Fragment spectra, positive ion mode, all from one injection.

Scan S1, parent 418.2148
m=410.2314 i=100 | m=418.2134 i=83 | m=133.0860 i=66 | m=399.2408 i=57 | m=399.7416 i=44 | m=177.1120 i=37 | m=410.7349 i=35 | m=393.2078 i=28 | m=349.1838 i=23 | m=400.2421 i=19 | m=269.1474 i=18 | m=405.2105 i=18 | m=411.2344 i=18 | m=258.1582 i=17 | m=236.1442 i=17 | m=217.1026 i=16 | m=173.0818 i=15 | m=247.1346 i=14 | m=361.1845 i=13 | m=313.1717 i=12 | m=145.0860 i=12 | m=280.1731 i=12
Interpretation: Fragments with one fitting formula: 145.0860 C7H13O3+, 133.0860 C6H13O3+. Often a marker: 133.0860 (polyethylene glycol unit); isomers are possible. No confident formula. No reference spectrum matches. Observed at 228 s.

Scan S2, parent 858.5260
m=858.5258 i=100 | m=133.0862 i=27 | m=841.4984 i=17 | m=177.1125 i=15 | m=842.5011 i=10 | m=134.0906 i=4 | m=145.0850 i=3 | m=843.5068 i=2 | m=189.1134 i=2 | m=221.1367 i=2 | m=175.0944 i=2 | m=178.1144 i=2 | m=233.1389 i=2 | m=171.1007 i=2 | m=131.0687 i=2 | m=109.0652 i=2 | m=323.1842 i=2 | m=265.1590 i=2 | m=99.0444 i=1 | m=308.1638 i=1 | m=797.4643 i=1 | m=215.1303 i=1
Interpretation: Precursor loses NH3 to 841.4984. Fragments with one fitting formula: 133.0862 C6H13O3+, 109.0652 C7H9O+, 99.0444 C5H7O2+. Often a marker: 133.0862 (polyethylene glycol unit); isomers are possible. No confident formula. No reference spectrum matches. Observed at 229 s.

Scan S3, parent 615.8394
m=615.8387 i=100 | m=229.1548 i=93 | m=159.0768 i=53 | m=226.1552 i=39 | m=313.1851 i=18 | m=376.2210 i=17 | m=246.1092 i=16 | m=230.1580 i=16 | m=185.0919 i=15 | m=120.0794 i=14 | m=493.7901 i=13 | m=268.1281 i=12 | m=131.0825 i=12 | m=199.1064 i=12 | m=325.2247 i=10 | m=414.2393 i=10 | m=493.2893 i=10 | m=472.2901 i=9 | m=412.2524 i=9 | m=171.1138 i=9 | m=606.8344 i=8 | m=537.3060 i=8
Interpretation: No confident formula. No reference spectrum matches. Observed at 231 s.

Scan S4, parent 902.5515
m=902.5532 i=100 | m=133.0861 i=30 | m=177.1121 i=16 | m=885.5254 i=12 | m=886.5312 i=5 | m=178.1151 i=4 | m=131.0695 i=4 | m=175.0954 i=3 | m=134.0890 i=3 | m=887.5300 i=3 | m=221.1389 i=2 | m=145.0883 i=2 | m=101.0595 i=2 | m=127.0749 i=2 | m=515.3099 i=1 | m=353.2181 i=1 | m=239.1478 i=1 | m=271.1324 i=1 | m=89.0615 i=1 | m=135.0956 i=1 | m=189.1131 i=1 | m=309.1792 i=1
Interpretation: Precursor loses NH3 to 885.5254. Fragments with one fitting formula: 133.0861 C6H13O3+. Often a marker: 133.0861 (polyethylene glycol unit); isomers are possible. No confident formula. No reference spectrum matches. Observed at 232 s.

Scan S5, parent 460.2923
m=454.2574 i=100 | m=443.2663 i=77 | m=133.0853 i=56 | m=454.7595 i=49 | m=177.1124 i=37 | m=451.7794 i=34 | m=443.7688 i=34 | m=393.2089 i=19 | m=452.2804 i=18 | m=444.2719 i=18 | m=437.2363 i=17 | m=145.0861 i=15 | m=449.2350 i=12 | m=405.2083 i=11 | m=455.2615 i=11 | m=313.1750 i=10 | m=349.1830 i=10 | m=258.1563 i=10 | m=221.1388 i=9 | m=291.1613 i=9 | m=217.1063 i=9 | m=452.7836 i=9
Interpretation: Precursor loses NH3 to 443.2663. Fragments with one fitting formula: 145.0861 C7H13O3+. No confident formula. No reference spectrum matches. Observed at 232 s.

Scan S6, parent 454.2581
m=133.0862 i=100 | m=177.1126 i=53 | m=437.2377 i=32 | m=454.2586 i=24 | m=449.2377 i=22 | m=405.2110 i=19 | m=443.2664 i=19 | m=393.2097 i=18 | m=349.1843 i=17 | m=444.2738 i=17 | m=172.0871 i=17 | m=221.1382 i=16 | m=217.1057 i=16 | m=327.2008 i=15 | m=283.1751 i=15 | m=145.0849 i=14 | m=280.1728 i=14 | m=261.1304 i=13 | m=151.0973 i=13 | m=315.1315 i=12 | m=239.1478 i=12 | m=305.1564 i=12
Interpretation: Fragments with one fitting formula: 133.0862 C6H13O3+. Often a marker: 133.0862 (polyethylene glycol unit); isomers are possible. No confident formula. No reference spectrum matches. Observed at 233 s.

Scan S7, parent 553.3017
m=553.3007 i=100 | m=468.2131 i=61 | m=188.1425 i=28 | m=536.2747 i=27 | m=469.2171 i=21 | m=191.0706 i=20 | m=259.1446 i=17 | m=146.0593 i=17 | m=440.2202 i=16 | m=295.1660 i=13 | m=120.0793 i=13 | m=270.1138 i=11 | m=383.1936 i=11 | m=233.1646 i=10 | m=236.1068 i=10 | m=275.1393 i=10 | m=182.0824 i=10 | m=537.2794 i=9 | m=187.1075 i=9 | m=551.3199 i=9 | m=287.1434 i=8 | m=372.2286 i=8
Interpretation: Ion C30H41N4O6+, likely [M+H]+ of C30H40N4O6; structure open. Observed at 233 s.
Assigned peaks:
  146.0593 C9H8NO+
  187.1075 C8H15N2O3+
  188.1425 C13H18N+
  191.0706 C11H11O3+
  233.1646 C14H21N2O+
  236.1068 C16H14NO+
  259.1446 C15H19N2O2+
  270.1138 C16H16NO3+
  275.1393 C15H19N2O3+
  287.1434 C21H19O+
  295.1660 C15H23N2O4+
  372.2286 C21H30N3O3+
  383.1936 C17H27N4O6+
  468.2131 C25H30N3O6+
  536.2747 C30H38N3O6+
  553.3007 C30H41N4O6+ precursor

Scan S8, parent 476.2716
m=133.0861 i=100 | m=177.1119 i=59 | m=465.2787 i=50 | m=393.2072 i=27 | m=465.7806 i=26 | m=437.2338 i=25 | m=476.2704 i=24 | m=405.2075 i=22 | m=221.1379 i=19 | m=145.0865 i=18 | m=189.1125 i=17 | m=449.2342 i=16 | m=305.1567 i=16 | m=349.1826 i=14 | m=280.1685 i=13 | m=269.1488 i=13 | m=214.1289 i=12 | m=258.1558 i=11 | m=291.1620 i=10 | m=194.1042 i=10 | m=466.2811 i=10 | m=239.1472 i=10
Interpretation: Fragments with one fitting formula: 145.0865 C7H13O3+, 133.0861 C6H13O3+. Often a marker: 133.0861 (polyethylene glycol unit); isomers are possible. No confident formula. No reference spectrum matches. Observed at 234 s.

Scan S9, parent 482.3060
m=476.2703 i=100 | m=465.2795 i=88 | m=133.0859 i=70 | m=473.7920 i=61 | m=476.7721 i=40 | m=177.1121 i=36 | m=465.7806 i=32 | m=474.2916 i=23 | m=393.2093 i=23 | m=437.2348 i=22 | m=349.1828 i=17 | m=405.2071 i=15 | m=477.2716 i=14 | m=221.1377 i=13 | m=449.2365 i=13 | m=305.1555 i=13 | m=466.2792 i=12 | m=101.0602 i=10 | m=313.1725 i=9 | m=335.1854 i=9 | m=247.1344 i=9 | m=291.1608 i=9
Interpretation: Precursor loses NH3 to 465.2795. Fragments with one fitting formula: 101.0602 C5H9O2+. No confident formula. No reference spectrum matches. Observed at 234 s.

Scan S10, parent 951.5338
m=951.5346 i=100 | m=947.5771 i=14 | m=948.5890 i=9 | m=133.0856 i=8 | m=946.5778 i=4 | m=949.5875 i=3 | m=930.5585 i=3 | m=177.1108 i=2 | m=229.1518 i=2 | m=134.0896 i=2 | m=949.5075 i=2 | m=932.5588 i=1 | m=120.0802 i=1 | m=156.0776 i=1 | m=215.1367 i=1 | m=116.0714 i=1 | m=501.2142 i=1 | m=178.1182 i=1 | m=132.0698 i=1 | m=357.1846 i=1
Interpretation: Best ion formula, uncertain: C41H84NaO22+. This ion alone may not settle the call. Observed at 234 s.

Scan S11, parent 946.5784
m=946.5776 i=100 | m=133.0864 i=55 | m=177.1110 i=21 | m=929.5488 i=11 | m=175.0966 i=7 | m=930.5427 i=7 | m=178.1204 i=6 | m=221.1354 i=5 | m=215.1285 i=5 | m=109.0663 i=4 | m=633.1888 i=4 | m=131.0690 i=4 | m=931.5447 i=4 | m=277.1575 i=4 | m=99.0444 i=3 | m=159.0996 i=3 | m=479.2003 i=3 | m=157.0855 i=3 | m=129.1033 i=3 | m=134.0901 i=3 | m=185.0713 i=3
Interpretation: Best ion formula, uncertain: C41H88NO22+. Observed at 235 s.
Assigned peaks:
  99.0444 C5H7O2+
  133.0864 C6H13O3+
  157.0855 C8H13O3+
  175.0966 C8H15O4+
  177.1110 C8H17O4+
  215.1285 C11H19O4+
  277.1575 C20H21O+
  929.5488 C41H85O22+
  930.5427 C40H84NO22+
  946.5776 C41H88NO22+ precursor
Possible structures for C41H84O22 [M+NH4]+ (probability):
  OCCOCCOCCOCCOCCOCCOCCOCCOCCOCCOCOCCOCCOCCOCCOCCOCCOCCOCCOCCOCCO: 0.17
  other: 0.83

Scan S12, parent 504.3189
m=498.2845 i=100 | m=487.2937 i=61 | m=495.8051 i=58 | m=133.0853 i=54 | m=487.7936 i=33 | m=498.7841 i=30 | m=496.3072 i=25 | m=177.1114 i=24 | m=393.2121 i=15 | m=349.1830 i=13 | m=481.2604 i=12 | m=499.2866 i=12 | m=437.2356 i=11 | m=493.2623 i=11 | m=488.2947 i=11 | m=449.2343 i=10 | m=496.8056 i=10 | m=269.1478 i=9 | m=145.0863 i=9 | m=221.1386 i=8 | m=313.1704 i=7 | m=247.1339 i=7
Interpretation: Precursor loses NH3 to 487.2937. Fragments with one fitting formula: 145.0863 C7H13O3+. No confident formula. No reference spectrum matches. Observed at 236 s.

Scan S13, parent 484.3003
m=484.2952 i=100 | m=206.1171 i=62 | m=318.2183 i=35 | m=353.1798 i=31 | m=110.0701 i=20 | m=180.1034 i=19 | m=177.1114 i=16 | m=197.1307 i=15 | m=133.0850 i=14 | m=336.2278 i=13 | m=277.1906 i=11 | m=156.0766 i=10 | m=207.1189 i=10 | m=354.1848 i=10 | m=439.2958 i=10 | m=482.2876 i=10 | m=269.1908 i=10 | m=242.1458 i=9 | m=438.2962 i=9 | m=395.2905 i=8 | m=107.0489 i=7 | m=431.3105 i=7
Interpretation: Precursor loses CH2O2 to 438.2962. No confident formula. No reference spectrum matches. Observed at 238 s.

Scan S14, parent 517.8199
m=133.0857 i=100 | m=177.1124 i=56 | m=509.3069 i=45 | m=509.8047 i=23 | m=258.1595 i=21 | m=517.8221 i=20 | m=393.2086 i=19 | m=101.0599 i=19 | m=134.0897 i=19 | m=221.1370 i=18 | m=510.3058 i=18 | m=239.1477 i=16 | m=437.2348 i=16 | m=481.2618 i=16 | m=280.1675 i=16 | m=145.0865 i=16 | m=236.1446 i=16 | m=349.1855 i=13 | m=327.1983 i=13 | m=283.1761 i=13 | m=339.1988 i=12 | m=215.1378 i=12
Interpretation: Fragments with one fitting formula: 145.0865 C7H13O3+, 101.0599 C5H9O2+. No confident formula. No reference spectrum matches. Observed at 238 s.

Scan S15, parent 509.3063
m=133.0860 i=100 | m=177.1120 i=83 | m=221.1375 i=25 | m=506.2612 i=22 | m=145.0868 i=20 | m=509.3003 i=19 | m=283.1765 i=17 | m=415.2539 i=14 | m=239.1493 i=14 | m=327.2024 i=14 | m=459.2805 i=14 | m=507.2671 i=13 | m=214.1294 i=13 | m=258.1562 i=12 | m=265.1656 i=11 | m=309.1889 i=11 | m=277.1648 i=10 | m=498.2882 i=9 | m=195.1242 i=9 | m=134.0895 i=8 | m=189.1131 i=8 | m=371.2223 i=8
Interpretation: Fragments with one fitting formula: 145.0868 C7H13O3+, 133.0860 C6H13O3+. Often a marker: 133.0860 (polyethylene glycol unit); isomers are possible. Formula candidates: C23H45N2O10+ 0.08. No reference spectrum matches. Observed at 238 s.

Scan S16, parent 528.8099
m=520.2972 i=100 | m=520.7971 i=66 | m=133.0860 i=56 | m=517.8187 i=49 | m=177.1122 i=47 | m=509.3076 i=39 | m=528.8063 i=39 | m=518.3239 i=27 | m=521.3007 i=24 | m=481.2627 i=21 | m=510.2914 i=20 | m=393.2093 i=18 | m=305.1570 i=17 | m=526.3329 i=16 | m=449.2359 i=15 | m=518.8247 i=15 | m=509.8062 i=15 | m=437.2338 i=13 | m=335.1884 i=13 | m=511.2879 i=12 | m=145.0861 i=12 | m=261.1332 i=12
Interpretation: Fragments with one fitting formula: 145.0861 C7H13O3+, 133.0860 C6H13O3+. Often a marker: 133.0860 (polyethylene glycol unit); isomers are possible. No confident formula. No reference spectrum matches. Observed at 238 s.

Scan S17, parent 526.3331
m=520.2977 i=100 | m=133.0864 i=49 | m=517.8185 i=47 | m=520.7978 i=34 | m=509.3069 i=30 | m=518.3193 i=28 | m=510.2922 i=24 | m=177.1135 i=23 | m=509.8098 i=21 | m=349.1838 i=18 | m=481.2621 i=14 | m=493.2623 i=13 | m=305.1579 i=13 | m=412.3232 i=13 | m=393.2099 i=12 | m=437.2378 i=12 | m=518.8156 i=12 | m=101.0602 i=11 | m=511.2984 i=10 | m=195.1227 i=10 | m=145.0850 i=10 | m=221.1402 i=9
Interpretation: Precursor loses NH3 to 509.3069. Fragments with one fitting formula: 133.0864 C6H13O3+, 101.0602 C5H9O2+. Often a marker: 133.0864 (polyethylene glycol unit); isomers are possible. No confident formula. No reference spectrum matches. Observed at 238 s.

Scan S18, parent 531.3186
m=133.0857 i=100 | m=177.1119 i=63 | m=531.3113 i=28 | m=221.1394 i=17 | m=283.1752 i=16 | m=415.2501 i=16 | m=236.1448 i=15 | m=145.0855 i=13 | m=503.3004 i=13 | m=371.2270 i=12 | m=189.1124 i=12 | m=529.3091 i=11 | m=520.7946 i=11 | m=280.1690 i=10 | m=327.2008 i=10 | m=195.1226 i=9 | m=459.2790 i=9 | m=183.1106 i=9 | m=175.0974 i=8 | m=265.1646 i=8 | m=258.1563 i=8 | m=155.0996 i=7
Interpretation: No confident formula. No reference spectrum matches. Observed at 240 s.

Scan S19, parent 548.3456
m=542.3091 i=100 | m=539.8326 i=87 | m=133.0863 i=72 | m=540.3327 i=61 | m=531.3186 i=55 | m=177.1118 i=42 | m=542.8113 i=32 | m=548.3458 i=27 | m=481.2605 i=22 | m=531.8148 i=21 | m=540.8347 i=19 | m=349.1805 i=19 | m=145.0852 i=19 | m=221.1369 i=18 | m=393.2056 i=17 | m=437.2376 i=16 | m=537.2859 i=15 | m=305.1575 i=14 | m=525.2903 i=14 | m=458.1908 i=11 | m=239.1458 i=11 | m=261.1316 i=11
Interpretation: Precursor loses NH3 to 531.3186. Fragments with one fitting formula: 133.0863 C6H13O3+. Often a marker: 133.0863 (polyethylene glycol unit); isomers are possible. No confident formula. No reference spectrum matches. Observed at 240 s.

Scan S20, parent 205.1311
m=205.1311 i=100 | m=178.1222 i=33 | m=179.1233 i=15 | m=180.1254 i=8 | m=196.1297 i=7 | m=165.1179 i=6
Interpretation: The ion is C10H18N2NaO+. This scan alone may not settle the call. Observed at 240 s.

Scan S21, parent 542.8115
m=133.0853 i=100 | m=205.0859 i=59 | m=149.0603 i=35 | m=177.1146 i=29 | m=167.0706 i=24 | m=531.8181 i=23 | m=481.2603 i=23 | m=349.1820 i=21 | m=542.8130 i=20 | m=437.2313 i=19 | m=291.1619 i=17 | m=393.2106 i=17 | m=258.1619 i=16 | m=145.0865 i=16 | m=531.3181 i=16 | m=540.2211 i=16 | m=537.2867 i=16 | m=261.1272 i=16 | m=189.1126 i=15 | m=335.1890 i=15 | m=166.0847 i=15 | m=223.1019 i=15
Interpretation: Fragments with one fitting formula: 145.0865 C7H13O3+. No confident formula. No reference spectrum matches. Observed at 240 s.

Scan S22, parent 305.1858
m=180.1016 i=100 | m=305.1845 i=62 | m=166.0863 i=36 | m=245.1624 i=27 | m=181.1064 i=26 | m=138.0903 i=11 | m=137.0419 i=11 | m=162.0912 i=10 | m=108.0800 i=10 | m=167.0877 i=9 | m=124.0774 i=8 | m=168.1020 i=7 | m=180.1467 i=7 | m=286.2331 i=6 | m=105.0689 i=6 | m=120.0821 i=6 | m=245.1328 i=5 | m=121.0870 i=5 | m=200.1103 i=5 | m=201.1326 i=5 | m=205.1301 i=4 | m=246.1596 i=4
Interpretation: Best ion formula, uncertain: C17H25N2O3+. This spectrum alone may not be enough to confirm it. Observed at 241 s.
Assigned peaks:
  105.0689 C8H9+
  108.0800 C7H10N+
  138.0903 C8H12NO+
  162.0912 C10H12NO+
  166.0863 C9H12NO2+
  168.1020 C9H14NO2+
  180.1016 C10H14NO2+
  305.1845 C17H25N2O3+ precursor
Possible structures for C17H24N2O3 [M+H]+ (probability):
  CC(NC(Cc1ccccc1)C(=O)O)C(=O)NC1CCCC1 (in silico): 0.10
  other: 0.90

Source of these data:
Organism: Homo sapiens
Mass spectrometer: maXis
Study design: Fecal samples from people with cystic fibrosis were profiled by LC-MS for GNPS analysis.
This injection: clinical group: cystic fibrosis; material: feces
Dataset: CF Fecal study
Tags: cystic fibrosis, fecal
